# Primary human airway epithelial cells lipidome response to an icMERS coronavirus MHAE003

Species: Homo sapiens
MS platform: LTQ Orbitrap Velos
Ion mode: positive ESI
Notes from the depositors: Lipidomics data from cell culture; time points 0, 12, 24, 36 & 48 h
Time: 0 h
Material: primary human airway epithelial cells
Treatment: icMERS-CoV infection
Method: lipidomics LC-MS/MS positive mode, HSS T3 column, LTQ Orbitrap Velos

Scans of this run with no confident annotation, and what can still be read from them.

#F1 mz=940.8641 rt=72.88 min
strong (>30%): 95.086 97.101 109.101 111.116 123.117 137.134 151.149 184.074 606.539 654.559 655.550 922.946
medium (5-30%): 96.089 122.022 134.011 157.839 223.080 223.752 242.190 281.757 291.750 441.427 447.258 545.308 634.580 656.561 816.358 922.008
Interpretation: Fragments with one fitting formula: 151.149 C11H19+, 123.117 C9H15+, 111.116 C8H15+, 109.101 C8H13+, 97.101 C7H13+, 95.086 C7H11+.

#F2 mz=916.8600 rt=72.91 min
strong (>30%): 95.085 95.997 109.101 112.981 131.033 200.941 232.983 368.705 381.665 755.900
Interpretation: Best ion formula, uncertain: C59H112NO5+. What was isolated is the M+2 isotope of that ion.

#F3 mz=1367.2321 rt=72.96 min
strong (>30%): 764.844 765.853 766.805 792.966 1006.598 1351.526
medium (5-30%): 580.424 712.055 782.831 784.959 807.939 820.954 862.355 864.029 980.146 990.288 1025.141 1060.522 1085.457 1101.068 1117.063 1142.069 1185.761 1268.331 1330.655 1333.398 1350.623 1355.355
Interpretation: Best ion formula, uncertain: C94H160NO4+. Another ion of the same compound would help confirm this. Much of the strong signal is not assigned to this ion.

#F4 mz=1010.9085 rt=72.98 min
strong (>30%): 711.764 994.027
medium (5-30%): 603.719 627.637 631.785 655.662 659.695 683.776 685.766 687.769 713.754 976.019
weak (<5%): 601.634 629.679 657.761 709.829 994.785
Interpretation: Best ion formula, uncertain: C65H120NO6+. Much of the strong signal is not assigned to this ion.

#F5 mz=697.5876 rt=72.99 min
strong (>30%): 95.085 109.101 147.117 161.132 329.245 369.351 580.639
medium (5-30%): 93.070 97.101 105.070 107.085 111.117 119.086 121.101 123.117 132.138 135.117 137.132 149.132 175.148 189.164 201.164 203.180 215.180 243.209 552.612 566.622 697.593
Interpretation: C47H78NaO2+; most likely C47H78O2 as [M+Na]+. No structure assigned. This scan alone may not settle the call. Confidence 0.88.
Assigned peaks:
  93.070 C7H9+
  95.085 C7H11+
  97.101 C7H13+
  105.070 C8H9+
  107.085 C8H11+
  109.101 C8H13+
  111.117 C8H15+
  119.086 C9H11+
  121.101 C9H13+
  123.117 C9H15+
  135.117 C10H15+
  137.132 C10H17+
  147.117 C11H15+
  149.132 C11H17+
  161.132 C12H17+
  175.148 C13H19+
  189.164 C14H21+
  201.164 C15H21+
  203.180 C15H23+
  215.180 C16H23+
  329.245 C20H34NaO2+
  697.593 precursor

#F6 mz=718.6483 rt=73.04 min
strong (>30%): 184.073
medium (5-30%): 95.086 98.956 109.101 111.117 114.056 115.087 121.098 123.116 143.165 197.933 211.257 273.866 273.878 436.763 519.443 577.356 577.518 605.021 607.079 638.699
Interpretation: Fragments with one fitting formula: 123.116 C9H15+, 115.087 C5H11N2O+, 114.056 C5H8NO2+, 111.117 C8H15+, 109.101 C8H13+, 95.086 C7H11+.

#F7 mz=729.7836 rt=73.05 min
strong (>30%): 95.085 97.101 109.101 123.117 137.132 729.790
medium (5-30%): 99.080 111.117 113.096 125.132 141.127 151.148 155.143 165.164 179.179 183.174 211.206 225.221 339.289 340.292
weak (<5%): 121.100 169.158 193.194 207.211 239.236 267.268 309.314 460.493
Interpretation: Tentative formulas, best first: C51H101O+ (score 0.65, explains 92%). The first would be C51H100O as [M+H]+. If C51H101O+: main product ions: 309.314 C21H41O+, 267.268 C18H35O+, 239.236 C16H31O+, 225.221 C15H29O+, 211.206 C14H27O+, 207.211 C15H27+, 193.194 C14H25+, 183.174 C12H23O+, 179.179 C13H23+, 169.158 C11H21O+, 165.164 C12H21+, 155.143 C10H19O+, 151.148 C11H19+, 141.127 C9H17O+, 137.132 C10H17+, 125.132 C9H17+, 123.117 C9H15+, 121.100 C9H13+, 113.096 C7H13O+, 111.117 C8H15+, 109.101 C8H13+, 99.080 C6H11O+, 97.101 C7H13+, 95.085 C7H11+.

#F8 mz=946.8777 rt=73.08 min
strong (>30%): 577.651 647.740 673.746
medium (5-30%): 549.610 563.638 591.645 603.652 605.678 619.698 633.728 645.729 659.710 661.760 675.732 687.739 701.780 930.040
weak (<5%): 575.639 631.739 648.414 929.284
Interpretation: Best ion formula, uncertain: C60H116NO6+. Confidence 0.82.
Assigned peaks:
  591.645 C41H83O+
  633.728 C45H93+
  645.729 C46H93+
  647.740 C46H95+
  659.710 C46H91O+
  661.760 C47H97+
  687.739 C48H95O+

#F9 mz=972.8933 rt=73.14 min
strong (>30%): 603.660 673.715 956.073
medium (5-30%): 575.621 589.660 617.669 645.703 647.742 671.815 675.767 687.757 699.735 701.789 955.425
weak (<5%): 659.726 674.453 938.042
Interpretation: Best ion formula, uncertain: C62H118NO6+.

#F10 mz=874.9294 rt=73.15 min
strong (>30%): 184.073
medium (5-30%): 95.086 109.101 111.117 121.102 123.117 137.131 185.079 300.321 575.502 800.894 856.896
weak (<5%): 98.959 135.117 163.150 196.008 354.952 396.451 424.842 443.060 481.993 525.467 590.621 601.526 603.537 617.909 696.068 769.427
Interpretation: Fragments with one fitting formula: 123.117 C9H15+, 121.102 C9H13+, 111.117 C8H15+, 109.101 C8H13+, 95.086 C7H11+.

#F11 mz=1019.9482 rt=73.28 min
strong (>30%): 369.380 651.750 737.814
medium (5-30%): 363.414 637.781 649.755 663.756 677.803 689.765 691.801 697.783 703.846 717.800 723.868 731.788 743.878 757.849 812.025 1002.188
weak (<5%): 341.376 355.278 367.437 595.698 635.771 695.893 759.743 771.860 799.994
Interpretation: Best ion formula, uncertain: C72H123O2+. This scan alone may not settle the call. Much of the strong signal is not assigned to this ion.

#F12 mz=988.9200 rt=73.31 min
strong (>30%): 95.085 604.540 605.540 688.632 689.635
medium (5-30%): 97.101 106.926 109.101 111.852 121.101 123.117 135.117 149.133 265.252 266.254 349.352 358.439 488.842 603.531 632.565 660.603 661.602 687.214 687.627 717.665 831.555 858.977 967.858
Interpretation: Fragments with one fitting formula: 149.133 C11H17+, 135.117 C10H15+, 123.117 C9H15+, 121.101 C9H13+, 109.101 C8H13+, 97.101 C7H13+, 95.085 C7H11+. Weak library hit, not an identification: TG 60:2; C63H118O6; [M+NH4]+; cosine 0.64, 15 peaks. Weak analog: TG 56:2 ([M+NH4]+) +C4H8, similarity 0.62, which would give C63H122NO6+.

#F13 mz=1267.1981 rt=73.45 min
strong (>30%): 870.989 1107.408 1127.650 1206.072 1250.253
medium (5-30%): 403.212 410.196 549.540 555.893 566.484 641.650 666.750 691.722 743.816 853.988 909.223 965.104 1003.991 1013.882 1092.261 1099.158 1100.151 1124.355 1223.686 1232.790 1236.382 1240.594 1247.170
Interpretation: Best ion formula, uncertain: C86H156NO4+. Another ion of the same compound would help confirm this. Much of the strong signal is not assigned to this ion.

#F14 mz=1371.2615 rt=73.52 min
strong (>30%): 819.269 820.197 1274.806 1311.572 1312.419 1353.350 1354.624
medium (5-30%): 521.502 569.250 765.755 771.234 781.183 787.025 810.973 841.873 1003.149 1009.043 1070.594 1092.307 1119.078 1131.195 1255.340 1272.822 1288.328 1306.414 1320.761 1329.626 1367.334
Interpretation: Ion formula C94H164NO4+; adduct and structure open. Another ion of the same compound would help confirm this. Much of the strong signal is not assigned to this ion.

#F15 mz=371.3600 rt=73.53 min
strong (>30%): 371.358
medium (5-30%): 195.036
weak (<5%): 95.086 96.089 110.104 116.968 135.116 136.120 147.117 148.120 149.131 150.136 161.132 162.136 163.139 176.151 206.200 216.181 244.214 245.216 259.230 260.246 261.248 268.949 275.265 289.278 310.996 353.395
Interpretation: Fragments with one fitting formula: 161.132 C12H17+, 147.117 C11H15+, 135.116 C10H15+, 95.086 C7H11+.

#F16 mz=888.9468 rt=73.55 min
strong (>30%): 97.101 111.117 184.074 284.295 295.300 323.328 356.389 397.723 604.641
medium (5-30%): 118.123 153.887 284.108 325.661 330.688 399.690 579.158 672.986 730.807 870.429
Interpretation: Fragments with one fitting formula: 118.123 C6H16NO+, 111.117 C8H15+, 97.101 C7H13+.

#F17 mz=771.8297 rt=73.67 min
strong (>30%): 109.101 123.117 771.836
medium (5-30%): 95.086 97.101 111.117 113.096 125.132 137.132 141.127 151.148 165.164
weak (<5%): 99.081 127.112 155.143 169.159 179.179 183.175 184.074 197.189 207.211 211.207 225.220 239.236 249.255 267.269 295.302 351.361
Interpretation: Fragments with one fitting formula: 165.164 C12H21+, 151.148 C11H19+, 137.132 C10H17+, 125.132 C9H17+, 123.117 C9H15+, 111.117 C8H15+, 109.101 C8H13+, 97.101 C7H13+, 95.086 C7H11+.

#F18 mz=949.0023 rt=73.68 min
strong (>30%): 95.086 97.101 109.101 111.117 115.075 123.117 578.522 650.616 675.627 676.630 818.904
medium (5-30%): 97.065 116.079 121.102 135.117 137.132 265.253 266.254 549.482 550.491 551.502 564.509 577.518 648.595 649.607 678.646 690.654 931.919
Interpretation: Fragments with one fitting formula: 137.132 C10H17+, 135.117 C10H15+, 123.117 C9H15+, 121.102 C9H13+, 111.117 C8H15+, 109.101 C8H13+, 97.101 C7H13+, 95.086 C7H11+.

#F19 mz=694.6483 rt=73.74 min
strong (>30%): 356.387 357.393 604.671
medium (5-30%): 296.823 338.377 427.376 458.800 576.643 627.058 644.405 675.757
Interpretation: Best ion formula, uncertain: C47H84NO2+. Another ion of the same compound would help confirm this.
